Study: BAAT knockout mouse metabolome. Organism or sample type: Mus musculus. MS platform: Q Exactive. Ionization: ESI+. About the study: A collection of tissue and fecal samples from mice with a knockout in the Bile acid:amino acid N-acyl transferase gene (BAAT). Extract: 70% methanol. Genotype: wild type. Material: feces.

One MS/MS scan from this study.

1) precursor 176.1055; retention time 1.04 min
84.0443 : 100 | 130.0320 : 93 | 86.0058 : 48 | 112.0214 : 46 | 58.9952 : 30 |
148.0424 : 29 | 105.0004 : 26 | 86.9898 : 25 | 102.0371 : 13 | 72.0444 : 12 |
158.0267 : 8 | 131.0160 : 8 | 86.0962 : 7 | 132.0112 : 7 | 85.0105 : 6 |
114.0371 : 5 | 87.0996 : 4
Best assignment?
Small ions: 86.0962 C5H12N+, 84.0443 C4H6NO+, 72.0444 C3H6NO+. Commonly read as 84.0443 (glutamate or glutamine fragment), though other structures fit.
